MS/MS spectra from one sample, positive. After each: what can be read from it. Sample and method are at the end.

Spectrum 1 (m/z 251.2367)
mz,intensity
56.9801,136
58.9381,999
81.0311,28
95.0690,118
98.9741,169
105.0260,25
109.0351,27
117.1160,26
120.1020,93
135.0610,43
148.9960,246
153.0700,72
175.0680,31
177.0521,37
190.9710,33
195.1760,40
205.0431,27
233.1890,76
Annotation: No formula scored well. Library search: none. RT 0.5 min.

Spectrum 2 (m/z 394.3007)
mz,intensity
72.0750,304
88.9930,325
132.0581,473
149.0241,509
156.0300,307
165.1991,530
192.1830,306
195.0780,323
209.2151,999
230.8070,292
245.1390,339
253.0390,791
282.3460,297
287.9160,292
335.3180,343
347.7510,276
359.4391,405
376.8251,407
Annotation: No formula scored well. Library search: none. RT 0.5 min.

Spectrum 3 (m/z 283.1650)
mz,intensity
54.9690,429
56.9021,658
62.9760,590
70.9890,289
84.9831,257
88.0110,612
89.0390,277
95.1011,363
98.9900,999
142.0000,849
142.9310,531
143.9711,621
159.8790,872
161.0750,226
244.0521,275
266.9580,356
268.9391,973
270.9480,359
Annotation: Ion formula probably C14H23N2O4+. This scan alone may not settle the call. Some main peaks are unassigned, so the spectrum may be mixed. RT 0.5 min.

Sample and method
Organism or sample type: Homo sapiens
Instrument: Orbitrap Eclipse
Study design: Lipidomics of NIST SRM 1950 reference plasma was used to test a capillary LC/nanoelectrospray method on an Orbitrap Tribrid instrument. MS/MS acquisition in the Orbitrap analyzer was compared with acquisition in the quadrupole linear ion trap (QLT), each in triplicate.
Method: MS/MS in quadrupole linear ion trap
Material: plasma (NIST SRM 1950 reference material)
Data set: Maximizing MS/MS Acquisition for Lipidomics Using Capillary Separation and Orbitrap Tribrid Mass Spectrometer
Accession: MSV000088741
